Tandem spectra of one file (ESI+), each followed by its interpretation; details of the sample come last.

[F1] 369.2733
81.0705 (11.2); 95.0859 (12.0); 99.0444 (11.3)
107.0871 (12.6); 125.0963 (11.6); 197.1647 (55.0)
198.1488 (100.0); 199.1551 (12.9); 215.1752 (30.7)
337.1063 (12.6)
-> Low-mass fragments fit 125.0963 C8H13O+, 99.0444 C5H7O2+, 95.0859 C7H11+, 81.0705 C6H9+. Formula: undetermined. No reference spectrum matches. Retention 214 s.

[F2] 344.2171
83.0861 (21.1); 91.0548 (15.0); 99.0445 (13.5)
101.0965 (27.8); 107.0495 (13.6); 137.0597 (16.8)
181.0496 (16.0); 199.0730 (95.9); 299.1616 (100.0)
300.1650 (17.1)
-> Low-mass fragments fit 107.0495 C7H7O+, 101.0965 C6H13O+, 99.0445 C5H7O2+, 91.0548 C7H7+, 83.0861 C6H11+. Commonly read as 91.0548 (benzyl or tropylium), though other structures fit. Formula: undetermined. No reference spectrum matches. Retention 198 s.

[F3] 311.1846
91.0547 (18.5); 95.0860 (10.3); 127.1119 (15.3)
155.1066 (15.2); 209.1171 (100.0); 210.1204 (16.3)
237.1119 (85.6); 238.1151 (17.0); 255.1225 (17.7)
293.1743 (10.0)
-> Likely formula C17H26O5 ([M+H]+, ion C17H27O5+). Estimated probability 0.84. Retention 277 s.
Assigned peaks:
  91.0547: C7H7+
  95.0860: C7H11+
  127.1119: C8H15O+
  155.1066: C9H15O2+
  209.1171: C12H17O3+
  237.1119: C13H17O4+ loss of C4H10O
  255.1225: C13H19O5+ loss of C4H8
  293.1743: C17H25O4+ loss of H2O

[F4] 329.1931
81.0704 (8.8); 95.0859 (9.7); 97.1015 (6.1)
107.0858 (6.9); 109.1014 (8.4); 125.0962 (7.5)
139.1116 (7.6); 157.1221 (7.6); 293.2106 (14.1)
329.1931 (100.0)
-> Best ion formula, uncertain: C13H25N6O4+. This spectrum alone may not be enough to confirm it. Estimated probability 0.53. Retention 247 s.
Assigned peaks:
  81.0704: C6H9+
  95.0859: C7H11+
  97.1015: C7H13+
  107.0858: C8H11+
  109.1014: C8H13+
  125.0962: C8H13O+
  139.1116: C9H15O+
  157.1221: C9H17O2+
  329.1931: precursor
Structure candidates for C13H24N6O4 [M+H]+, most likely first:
  H-Gly-Pro-Arg-OH, NCC(=O)N1CCCC1C(=O)NC(CCCN=C(N)N)C(=O)O, p=11%
  other, p=89%

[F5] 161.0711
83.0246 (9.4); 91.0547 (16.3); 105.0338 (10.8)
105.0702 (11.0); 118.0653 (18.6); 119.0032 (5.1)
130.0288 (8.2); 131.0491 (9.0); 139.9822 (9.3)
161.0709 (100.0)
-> Likely formula C9H8N2O ([M+H]+, ion C9H9N2O+). Estimated probability 0.83. Retention 177 s.
Assigned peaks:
  83.0246: C3H3N2O+ loss of C6H6
  91.0547: C7H7+ loss of C2H2N2O
  105.0338: C7H5O+ loss of C2H4N2
  105.0702: C8H9+ loss of CN2O
  118.0653: C8H8N+ loss of HNCO
  161.0709: precursor

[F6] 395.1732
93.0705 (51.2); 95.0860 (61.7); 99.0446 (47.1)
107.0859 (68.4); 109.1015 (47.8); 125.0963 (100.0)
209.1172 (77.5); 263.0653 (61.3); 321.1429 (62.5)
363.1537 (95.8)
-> Low-mass fragments fit 125.0963 C8H13O+, 109.1015 C8H13+, 107.0859 C8H11+, 99.0446 C5H7O2+, 95.0860 C7H11+, 93.0705 C7H9+. Formula: undetermined. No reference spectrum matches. Retention 260 s.

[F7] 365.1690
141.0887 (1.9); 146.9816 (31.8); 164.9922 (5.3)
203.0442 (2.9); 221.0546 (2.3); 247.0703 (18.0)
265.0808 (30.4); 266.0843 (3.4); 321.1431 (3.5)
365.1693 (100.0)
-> Likely bis(2-butoxyethyl) 2-hydroxyethyl phosphate, CCCCOCCOP(=O)(OCCO)OCCOCCCC (C14H31O7P, [M+Na]+). Likely class: Organic phosphoric acids and derivatives. Estimated probability 0.74. Retention 247 s.
Assigned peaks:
  141.0887: C6H14NaO2+
  146.9816: C2H5NaO4P+
  164.9922: C2H7NaO5P+
  203.0442: C6H13NaO4P+
  221.0546: C6H15NaO5P+
  247.0703: C8H17NaO5P+
  265.0808: C8H19NaO6P+
  321.1431: C12H27NaO6P+ loss of C2H4O
  365.1693: precursor
Structure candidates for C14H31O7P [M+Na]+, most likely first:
  bis(2-butoxyethyl) 2-hydroxyethyl phosphate, CCCCOCCOP(=O)(OCCO)OCCOCCCC, p=74%
  other, p=26%

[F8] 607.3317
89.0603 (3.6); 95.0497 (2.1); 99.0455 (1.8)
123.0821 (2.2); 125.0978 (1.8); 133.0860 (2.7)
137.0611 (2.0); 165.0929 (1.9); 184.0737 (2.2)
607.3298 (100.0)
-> Low-mass fragments fit 133.0860 C6H13O3+, 95.0497 C6H7O+, 89.0603 C4H9O2+. Commonly read as 133.0860 (polyethylene glycol unit), 89.0603 (polyethylene glycol unit), though other structures fit. Formula: undetermined. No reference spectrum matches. Retention 210 s.

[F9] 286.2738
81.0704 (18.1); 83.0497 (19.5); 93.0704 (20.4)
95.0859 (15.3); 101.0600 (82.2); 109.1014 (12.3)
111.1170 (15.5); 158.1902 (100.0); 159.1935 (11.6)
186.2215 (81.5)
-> Tentative formulas, best first: C17H36NO2+ (score 0.80, explains 76%). Top candidate: [M+H]+ of C17H35NO2. Under C17H36NO2+: fragments: 186.2215 C12H28N+, 158.1902 C10H24N+, 111.1170 C8H15+, 109.1014 C8H13+, 101.0600 C5H9O2+, 95.0859 C7H11+, 93.0704 C7H9+, 83.0497 C5H7O+, 81.0704 C6H9+. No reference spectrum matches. Retention 245 s.

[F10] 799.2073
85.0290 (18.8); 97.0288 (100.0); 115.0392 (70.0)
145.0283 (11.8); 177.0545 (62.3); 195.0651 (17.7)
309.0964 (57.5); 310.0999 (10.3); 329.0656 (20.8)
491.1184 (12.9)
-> Low-mass fragments fit 115.0392 C5H7O3+, 97.0288 C5H5O2+, 85.0290 C4H5O2+. Formula: undetermined. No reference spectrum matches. Retention 194 s.

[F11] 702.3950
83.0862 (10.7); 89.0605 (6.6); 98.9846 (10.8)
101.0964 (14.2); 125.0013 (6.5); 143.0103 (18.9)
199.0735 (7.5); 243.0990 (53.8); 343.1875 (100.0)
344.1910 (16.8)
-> Likely formula C14H31O7P ([2M+NH4]+, ion C28H66NO14P2+). Another ion of the same compound would help confirm this. Estimated probability 0.78. Retention 248 s.
Assigned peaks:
  83.0862: C6H11+
  89.0605: C4H9O2+
  98.9846: H4O4P+
  101.0964: C6H13O+
  143.0103: C2H8O5P+
  199.0735: C6H16O5P+
  243.0990: C8H20O6P+
  343.1875: C14H32O7P+

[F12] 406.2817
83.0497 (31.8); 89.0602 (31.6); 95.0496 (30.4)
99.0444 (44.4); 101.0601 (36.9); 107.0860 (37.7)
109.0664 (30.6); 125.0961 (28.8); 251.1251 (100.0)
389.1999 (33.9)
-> Low-mass fragments fit 125.0961 C8H13O+, 107.0860 C8H11+, 101.0601 C5H9O2+, 99.0444 C5H7O2+, 95.0496 C6H7O+, 89.0602 C4H9O2+, 83.0497 C5H7O+. Commonly read as 89.0602 (polyethylene glycol unit), though other structures fit. Formula: undetermined. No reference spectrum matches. Retention 196 s.

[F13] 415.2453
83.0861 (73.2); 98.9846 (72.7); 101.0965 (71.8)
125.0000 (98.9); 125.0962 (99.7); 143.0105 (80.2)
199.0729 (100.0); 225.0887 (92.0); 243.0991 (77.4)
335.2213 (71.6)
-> [M+H]+ of C18H39O8P; probably bis(2-butoxyethyl) 2-(3-hydroxybutoxy)ethyl phosphate, CCCCOCCOP(=O)(OCCOCCCC)OCCOCCC(C)O or a near isomer. Likely class: Organic phosphoric acids and derivatives. Estimated probability 0.77. Retention 265 s.
Assigned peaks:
  83.0861: C6H11+
  98.9846: H4O4P+
  101.0965: C6H13O+
  125.0000: C2H6O4P+
  125.0962: C8H13O+
  143.0105: C2H8O5P+
  199.0729: C6H16O5P+
  225.0887: C8H18O5P+
  243.0991: C8H20O6P+
Structure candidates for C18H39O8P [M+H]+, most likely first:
  bis(2-butoxyethyl) 2-(3-hydroxybutoxy)ethyl phosphate, CCCCOCCOP(=O)(OCCOCCCC)OCCOCCC(C)O, p=18%
  bis(2-butoxyethyl) 2-(4-hydroxybutoxy)ethyl phosphate, CCCCOCCOP(=O)(OCCOCCCC)OCCOCCCCO, p=11%
  other, p=71%

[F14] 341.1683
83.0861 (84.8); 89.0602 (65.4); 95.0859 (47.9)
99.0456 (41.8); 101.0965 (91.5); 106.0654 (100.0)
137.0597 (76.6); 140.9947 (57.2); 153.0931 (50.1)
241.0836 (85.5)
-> Low-mass fragments fit 106.0654 C7H8N+, 101.0965 C6H13O+, 95.0859 C7H11+, 89.0602 C4H9O2+, 83.0861 C6H11+. Commonly read as 89.0602 (polyethylene glycol unit), though other structures fit. Formula: undetermined. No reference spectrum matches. Retention 231 s.

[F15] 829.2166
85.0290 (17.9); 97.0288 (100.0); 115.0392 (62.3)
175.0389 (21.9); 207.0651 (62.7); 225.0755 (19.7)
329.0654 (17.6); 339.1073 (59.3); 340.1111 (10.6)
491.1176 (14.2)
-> Low-mass fragments fit 115.0392 C5H7O3+, 97.0288 C5H5O2+, 85.0290 C4H5O2+. Formula: undetermined. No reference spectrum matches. Retention 191 s.

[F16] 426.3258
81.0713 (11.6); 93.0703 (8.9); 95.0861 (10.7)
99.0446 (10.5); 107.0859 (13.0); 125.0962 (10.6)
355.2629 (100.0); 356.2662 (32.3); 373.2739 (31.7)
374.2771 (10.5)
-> Low-mass fragments fit 125.0962 C8H13O+, 107.0859 C8H11+, 99.0446 C5H7O2+, 95.0861 C7H11+, 93.0703 C7H9+. Formula: undetermined. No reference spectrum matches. Retention 260 s.

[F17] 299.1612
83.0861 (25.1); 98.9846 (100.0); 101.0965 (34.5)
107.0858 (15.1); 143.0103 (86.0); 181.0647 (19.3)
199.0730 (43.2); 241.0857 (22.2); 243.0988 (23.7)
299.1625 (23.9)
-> Likely formula C17H24O3 ([M+Na]+, ion C17H24NaO3+). Another ion of the same compound would help confirm this. Estimated probability 0.81. Retention 235 s.
Assigned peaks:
  83.0861: C6H11+
  101.0965: C6H13O+
  107.0858: C8H11+
  143.0103: C7H4NaO2+
  199.0730: C11H12NaO2+
  243.0988: C13H16NaO3+ loss of C4H8
  299.1625: precursor

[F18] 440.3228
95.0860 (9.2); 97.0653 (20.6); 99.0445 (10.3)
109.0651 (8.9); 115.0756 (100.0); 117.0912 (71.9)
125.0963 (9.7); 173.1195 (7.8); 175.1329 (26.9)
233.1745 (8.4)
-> Likely formula C21H42O8 ([M+NH4]+, ion C21H46NO8+). Estimated probability 0.82. Retention 221 s.
Assigned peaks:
  95.0860: C7H11+
  97.0653: C6H9O+
  99.0445: C5H7O2+
  109.0651: C7H9O+
  115.0756: C6H11O2+
  117.0912: C6H13O2+
  125.0963: C8H13O+
  175.1329: C9H19O3+
  233.1745: C12H25O4+

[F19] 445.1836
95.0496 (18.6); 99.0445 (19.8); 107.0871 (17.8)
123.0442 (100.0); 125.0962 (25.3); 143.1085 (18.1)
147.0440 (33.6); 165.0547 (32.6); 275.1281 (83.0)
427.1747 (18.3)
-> Mass differences fit H2O to 427.1747. Low-mass fragments fit 125.0962 C8H13O+, 123.0442 C7H7O2+, 99.0445 C5H7O2+, 95.0496 C6H7O+. Formula: undetermined. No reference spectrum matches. Retention 204 s.

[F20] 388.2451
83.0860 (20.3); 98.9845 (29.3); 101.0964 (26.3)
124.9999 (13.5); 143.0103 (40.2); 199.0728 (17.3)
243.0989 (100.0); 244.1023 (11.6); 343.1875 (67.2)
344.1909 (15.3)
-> Likely formula C16H35O7P ([M+NH4]+, ion C16H39NO7P+). Likely class: Organic phosphoric acids and derivatives. Estimated probability 0.84. Retention 247 s.
Assigned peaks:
  83.0860: C6H11+
  98.9845: H4O4P+
  101.0964: C6H13O+
  124.9999: C2H6O4P+
  143.0103: C2H8O5P+
  199.0728: C6H16O5P+
  243.0989: C8H20O6P+
  343.1875: C14H32O7P+ loss of C2H7N
Structure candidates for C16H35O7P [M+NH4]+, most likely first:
  CCCCOCCOP(=O)(OCCOCC)OCCOCCCC (in silico), p=10%
  other, p=90%

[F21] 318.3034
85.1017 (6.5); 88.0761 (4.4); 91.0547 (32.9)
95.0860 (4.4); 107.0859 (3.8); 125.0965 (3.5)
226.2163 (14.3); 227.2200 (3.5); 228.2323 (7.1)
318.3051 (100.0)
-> Low-mass fragments fit 107.0859 C8H11+, 95.0860 C7H11+, 91.0547 C7H7+, 88.0761 C4H10NO+, 85.1017 C6H13+. Commonly read as 91.0547 (benzyl or tropylium), though other structures fit. Formula: undetermined. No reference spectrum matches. Retention 252 s.

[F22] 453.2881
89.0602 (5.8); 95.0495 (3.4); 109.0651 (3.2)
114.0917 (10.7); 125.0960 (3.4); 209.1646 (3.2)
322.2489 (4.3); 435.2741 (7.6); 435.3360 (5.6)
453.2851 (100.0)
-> Low-mass fragments fit 125.0960 C8H13O+, 114.0917 C6H12NO+, 109.0651 C7H9O+, 95.0495 C6H7O+, 89.0602 C4H9O2+. Commonly read as 89.0602 (polyethylene glycol unit), though other structures fit. Formula: undetermined. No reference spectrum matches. Retention 194 s.

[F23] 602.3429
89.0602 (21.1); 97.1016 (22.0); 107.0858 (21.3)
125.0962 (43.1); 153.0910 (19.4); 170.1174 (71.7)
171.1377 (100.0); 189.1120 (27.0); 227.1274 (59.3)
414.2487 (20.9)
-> Low-mass fragments fit 125.0962 C8H13O+, 107.0858 C8H11+, 97.1016 C7H13+, 89.0602 C4H9O2+. Commonly read as 89.0602 (polyethylene glycol unit), though other structures fit. Tentative formulas, best first: C32H48N3O8+ (score 0.41, explains 93%). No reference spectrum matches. Retention 276 s.

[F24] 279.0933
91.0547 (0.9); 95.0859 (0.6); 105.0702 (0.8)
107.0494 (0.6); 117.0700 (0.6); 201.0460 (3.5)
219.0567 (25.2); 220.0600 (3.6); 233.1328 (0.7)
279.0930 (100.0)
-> Best ion formula, uncertain: C18H16OP+. Retention 251 s.

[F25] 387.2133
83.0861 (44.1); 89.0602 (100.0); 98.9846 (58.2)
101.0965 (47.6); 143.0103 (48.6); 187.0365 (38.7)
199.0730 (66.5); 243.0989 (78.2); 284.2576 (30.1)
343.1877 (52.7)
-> Low-mass fragments fit 101.0965 C6H13O+, 89.0602 C4H9O2+, 83.0861 C6H11+. Commonly read as 89.0602 (polyethylene glycol unit), though other structures fit. Tentative formulas, best first: C16H36O8P+ (score 0.12, explains 92%). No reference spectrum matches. Retention 251 s.

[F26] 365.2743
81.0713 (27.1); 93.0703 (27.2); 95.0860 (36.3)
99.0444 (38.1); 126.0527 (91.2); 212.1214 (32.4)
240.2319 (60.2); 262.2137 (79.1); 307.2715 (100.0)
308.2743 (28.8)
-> Low-mass fragments fit 99.0444 C5H7O2+, 95.0860 C7H11+, 93.0703 C7H9+. Formula: undetermined. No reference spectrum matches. Retention 258 s.

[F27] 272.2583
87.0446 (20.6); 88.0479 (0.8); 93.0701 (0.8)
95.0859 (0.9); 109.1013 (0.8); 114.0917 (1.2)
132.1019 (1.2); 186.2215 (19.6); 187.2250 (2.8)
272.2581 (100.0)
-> [M]+ of C16H34NO2; probably 3-carboxypropyl-decyl-dimethylazanium, CCCCCCCCCC[N+](C)(C)CCCC(=O)O or a near isomer. Likely class: Fatty Acyls. Estimated probability 0.76. Retention 239 s.
Assigned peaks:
  87.0446: C4H7O2+
  95.0859: C7H11+
  109.1013: C8H13+
  114.0917: C6H12NO+
  132.1019: C6H14NO2+
  186.2215: C12H28N+ loss of C4H6O2
  272.2581: precursor
Structure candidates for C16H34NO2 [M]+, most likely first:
  3-carboxypropyl-decyl-dimethylazanium, CCCCCCCCCC[N+](C)(C)CCCC(=O)O, p=76%
  other, p=24%

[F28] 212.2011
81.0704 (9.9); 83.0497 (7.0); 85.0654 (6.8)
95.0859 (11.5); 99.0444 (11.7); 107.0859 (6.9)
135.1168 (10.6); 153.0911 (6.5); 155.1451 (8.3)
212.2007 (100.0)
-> Likely formula C13H25NO ([M+H]+, ion C13H26NO+). Retention 220 s.

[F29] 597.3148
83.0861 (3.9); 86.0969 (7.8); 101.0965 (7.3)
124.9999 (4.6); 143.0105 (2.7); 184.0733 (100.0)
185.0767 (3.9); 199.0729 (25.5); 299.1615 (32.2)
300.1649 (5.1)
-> Low-mass fragments fit 101.0965 C6H13O+, 86.0969 C5H12N+. Tentative formulas, best first: C31H46N2NaO8+ (score 0.40, explains 100%). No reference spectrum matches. Retention 197 s.

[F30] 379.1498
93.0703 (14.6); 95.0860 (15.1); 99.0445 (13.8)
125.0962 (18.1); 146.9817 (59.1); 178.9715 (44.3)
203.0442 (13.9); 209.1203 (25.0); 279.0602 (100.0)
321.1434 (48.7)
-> Low-mass fragments fit 125.0962 C8H13O+, 99.0445 C5H7O2+, 95.0860 C7H11+, 93.0703 C7H9+. Formula: undetermined. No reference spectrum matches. Retention 252 s.

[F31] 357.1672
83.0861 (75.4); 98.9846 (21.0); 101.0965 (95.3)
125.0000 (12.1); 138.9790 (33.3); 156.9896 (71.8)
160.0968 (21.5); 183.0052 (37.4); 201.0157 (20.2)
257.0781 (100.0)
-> Likely formula C14H29O8P ([M+H]+, ion C14H30O8P+). Estimated probability 0.82. Retention 252 s.
Assigned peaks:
  83.0861: C6H11+
  98.9846: H4O4P+
  101.0965: C6H13O+
  125.0000: C2H6O4P+
  138.9790: C2H4O5P+
  156.9896: C2H6O6P+
  183.0052: C4H8O6P+
  201.0157: C4H10O7P+
  257.0781: C8H18O7P+

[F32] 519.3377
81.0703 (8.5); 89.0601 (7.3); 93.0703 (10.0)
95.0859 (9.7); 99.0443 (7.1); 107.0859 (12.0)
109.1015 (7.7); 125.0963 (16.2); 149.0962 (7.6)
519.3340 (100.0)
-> Low-mass fragments fit 149.0962 C10H13O+, 125.0963 C8H13O+, 109.1015 C8H13+, 107.0859 C8H11+, 99.0443 C5H7O2+, 95.0859 C7H11+, 93.0703 C7H9+, 89.0601 C4H9O2+, 81.0703 C6H9+. Commonly read as 89.0601 (polyethylene glycol unit), though other structures fit. Formula: undetermined. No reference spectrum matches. Retention 269 s.

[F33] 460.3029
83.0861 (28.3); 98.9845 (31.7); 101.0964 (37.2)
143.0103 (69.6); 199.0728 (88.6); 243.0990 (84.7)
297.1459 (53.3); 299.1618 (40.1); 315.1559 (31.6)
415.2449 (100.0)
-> Likely formula C20H43O8P ([M+NH4]+, ion C20H47NO8P+). Estimated probability 0.78. Retention 271 s.
Assigned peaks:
  83.0861: C6H11+
  98.9845: H4O4P+
  101.0964: C6H13O+
  143.0103: C2H8O5P+
  199.0728: C6H16O5P+
  243.0990: C8H20O6P+
  299.1618: C12H28O6P+
  315.1559: C12H28O7P+
  415.2449: C18H40O8P+ loss of C2H7N

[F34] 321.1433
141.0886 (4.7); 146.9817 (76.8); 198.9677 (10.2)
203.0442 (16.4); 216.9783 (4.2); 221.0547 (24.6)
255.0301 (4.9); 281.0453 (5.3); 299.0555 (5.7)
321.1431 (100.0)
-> Likely Bis(2-butoxyethyl) hydrogen phosphate, CCCCOCCOP(=O)(O)OCCOCCCC (C12H27O6P, [M+Na]+). Likely class: Organic phosphoric acids and derivatives. Estimated probability 0.80. Retention 196 s.
Assigned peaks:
  141.0886: C6H14NaO2+
  146.9817: C2H5NaO4P+
  203.0442: C6H13NaO4P+
  221.0547: C6H15NaO5P+
  321.1431: precursor
Structure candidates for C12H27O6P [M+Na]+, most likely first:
  Bis(2-butoxyethyl) hydrogen phosphate, CCCCOCCOP(=O)(O)OCCOCCCC, p=80%
  other, p=20%

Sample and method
Listed for the study as a whole: Homo sapiens, environmental samples
Instrument: Orbitrap (Q-Exactive)
Preparation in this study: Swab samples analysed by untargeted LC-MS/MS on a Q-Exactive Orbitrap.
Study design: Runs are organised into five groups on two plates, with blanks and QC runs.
Run details: material: swab
Accession: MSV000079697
